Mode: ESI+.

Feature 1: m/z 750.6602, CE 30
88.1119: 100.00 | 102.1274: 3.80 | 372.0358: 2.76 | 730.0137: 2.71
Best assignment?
Ion formula probably C46H88NO6+. Likely class: Glycerolipids. tR 19.0 min.

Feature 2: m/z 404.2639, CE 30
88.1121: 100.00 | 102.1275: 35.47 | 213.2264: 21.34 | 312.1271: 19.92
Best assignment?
Ion formula probably C20H38NO7+. A better scan would help confirm this. tR 19.0 min.
Fragment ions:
88.1121 C5H14N+
102.1275 C6H16N+

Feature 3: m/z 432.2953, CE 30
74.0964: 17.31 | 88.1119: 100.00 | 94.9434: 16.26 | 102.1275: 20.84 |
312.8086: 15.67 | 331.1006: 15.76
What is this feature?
Ion formula probably C22H42NO7+. The spectrum may be mixed. tR 18.9 min.
Structure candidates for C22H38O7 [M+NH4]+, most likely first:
Ascorbyl palmitate, CCCCCCCCCCCCCCCC(=O)OCC(O)C1OC(=O)C(O)=C1O: 14%
other: 86%
Fragment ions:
74.0964 C4H12N+
88.1119 C5H14N+
102.1275 C6H16N+

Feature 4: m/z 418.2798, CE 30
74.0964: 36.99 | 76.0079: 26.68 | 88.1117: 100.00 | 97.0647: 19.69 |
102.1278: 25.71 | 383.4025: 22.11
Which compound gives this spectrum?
Ion formula probably C21H40NO7+. A better scan would help confirm this. The spectrum may be mixed. tR 18.9 min.
Fragment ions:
74.0964 C4H12N+
88.1117 C5H14N+
97.0647 C6H9O+
102.1278 C6H16N+

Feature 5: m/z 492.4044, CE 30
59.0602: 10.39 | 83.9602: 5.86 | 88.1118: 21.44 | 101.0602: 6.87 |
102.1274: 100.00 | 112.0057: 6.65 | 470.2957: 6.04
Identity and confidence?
Ion formula probably C30H54NO4+. tR 18.9 min.
Fragment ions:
88.1118 C5H14N+
101.0602 C5H9O2+
102.1274 C6H16N+

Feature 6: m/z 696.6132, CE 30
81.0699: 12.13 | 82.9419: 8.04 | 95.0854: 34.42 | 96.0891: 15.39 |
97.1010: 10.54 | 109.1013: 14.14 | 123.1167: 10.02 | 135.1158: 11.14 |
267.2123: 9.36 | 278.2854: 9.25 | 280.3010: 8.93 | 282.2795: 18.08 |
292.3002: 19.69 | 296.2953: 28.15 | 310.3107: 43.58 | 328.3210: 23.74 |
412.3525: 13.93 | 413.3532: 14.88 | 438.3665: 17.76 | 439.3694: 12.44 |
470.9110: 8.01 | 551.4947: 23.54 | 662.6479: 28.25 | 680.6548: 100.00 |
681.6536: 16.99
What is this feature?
Ion formula probably C42H82NO6+. A better scan would help confirm this. tR 19.0 min.

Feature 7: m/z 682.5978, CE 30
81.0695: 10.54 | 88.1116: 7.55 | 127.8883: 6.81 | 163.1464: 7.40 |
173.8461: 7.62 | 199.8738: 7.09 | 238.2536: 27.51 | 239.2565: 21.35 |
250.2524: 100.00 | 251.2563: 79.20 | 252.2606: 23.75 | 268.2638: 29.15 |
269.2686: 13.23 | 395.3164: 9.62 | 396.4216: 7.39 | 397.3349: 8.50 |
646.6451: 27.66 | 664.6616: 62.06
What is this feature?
Composition C41H80NO6+; not identified further. A better scan would help confirm this. Some main peaks are unassigned, so the spectrum may be mixed. The spectrum may be mixed. tR 19.0 min.

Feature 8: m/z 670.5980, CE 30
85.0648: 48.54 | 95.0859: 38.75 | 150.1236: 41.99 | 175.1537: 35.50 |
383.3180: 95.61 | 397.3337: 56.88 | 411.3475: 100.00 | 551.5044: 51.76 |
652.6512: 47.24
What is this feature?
Composition C40H80NO6+; not identified further. A better scan would help confirm this. tR 18.9 min.

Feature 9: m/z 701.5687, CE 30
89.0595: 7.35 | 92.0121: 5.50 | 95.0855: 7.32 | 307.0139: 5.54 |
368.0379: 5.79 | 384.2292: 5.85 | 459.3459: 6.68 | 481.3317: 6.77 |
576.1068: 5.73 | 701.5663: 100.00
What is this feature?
Ion formula probably C42H78NaO6+. This ion alone may not settle the call. tR 18.9 min.

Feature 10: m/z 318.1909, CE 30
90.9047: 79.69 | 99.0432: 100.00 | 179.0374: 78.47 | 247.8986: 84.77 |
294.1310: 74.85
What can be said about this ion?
Ion formula probably C15H28NO6+. A better scan would help confirm this. Some main peaks are unassigned, so the spectrum may be mixed. tR 19.0 min.

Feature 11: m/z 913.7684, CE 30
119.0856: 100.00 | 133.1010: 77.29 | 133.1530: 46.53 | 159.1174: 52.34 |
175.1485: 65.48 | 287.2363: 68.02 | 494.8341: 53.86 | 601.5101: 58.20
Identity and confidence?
Ion formula probably C57H102NO7+. The spectrum may be mixed. tR 19.0 min.

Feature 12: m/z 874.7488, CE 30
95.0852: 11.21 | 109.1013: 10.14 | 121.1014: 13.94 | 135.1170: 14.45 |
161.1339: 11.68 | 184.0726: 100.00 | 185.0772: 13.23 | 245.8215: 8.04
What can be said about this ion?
Fragments with one fitting formula: 135.1170 C10H15+, 109.1013 C8H13+, 95.0852 C7H11+. tR 18.9 min.

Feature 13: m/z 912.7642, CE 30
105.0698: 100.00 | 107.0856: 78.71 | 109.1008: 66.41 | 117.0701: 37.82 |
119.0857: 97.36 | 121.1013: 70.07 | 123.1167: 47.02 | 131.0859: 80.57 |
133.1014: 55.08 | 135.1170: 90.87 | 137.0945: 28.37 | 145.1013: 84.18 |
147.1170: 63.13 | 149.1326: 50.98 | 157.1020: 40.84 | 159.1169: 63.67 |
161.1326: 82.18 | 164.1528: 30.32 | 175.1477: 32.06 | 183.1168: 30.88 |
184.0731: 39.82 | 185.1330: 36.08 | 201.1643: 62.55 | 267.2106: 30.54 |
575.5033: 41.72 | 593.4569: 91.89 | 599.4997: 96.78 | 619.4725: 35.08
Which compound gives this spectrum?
Fragments with one fitting formula: 161.1326 C12H17+, 159.1169 C12H15+, 149.1326 C11H17+, 147.1170 C11H15+, 145.1013 C11H13+, 135.1170 C10H15+, 123.1167 C9H15+, 121.1013 C9H13+, 119.0857 C9H11+, 117.0701 C9H9+, 109.1008 C8H13+, 107.0856 C8H11+, 105.0698 C8H9+. The spectrum may be mixed. tR 19.0 min.

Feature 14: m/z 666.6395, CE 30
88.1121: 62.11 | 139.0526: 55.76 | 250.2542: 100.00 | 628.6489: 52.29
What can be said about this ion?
Ion formula probably C42H84NO4+. tR 19.0 min.

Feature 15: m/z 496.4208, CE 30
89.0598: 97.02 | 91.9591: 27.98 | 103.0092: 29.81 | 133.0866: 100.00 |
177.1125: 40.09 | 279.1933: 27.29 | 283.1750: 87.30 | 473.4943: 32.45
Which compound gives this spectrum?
Ion formula probably C26H58NO7+. A better scan would help confirm this. tR 19.0 min.
Structure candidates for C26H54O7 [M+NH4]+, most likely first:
3,6,9,12,15,18-Hexaoxadotriacontan-1-ol, CCCCCCCCCCCCCCOCCOCCOCCOCCOCCOCCO: 11%
other: 89%
Fragment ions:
283.1750 C12H27O7+

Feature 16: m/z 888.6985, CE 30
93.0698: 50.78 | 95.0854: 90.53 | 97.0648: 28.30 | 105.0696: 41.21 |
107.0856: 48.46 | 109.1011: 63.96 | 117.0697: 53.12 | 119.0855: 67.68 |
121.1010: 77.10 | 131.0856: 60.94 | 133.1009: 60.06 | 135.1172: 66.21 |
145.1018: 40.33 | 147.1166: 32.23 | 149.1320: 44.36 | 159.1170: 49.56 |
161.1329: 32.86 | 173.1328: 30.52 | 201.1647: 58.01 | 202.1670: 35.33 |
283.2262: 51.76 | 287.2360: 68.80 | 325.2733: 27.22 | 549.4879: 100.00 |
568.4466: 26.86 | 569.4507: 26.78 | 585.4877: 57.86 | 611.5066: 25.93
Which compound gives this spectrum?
Ion formula probably C57H92NO6+. The spectrum may be mixed. tR 19.0 min.

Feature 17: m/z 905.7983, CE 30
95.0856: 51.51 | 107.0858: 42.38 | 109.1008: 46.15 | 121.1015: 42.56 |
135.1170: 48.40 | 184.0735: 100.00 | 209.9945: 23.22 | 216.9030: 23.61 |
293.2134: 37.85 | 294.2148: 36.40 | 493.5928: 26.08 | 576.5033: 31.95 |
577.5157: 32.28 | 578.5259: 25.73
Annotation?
Fragments with one fitting formula: 109.1008 C8H13+, 95.0856 C7H11+. The spectrum may be mixed. tR 19.0 min.

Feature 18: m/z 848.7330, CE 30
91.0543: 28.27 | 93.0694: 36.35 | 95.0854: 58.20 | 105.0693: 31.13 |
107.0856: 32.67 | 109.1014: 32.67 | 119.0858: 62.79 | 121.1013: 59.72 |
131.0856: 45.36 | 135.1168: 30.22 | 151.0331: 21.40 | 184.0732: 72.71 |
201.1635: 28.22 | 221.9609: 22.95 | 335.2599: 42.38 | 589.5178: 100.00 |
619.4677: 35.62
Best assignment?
Fragments with one fitting formula: 135.1168 C10H15+, 131.0856 C10H11+, 121.1013 C9H13+, 109.1014 C8H13+, 107.0856 C8H11+, 105.0693 C8H9+, 95.0854 C7H11+, 93.0694 C7H9+, 91.0543 C7H7+. Commonly read as 91.0543 (benzyl or tropylium), though other structures fit. tR 18.9 min.

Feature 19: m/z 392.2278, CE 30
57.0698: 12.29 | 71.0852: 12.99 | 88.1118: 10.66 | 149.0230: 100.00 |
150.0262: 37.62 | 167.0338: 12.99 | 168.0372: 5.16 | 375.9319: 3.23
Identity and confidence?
Ion formula probably C18H34NO8+. This spectrum alone may not be enough to confirm it. The spectrum may be mixed. tR 18.9 min.
Fragment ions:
57.0698 C4H9+
71.0852 C5H11+
149.0230 C8H5O3+
167.0338 C8H7O4+

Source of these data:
Source: Caenorhabditis elegans
MS platform: Thermo Orbitrap ID-X Tribrid
Study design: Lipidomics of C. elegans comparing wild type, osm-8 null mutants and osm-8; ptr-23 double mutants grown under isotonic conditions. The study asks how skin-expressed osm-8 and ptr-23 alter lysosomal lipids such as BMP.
Time: day 1 adult
Material: whole worms (day 1 adults)
Medium: NGM plates with OP50, 51 mM NaCl
Genotype: wild type
Method: positive mode lipidomics, C18
Data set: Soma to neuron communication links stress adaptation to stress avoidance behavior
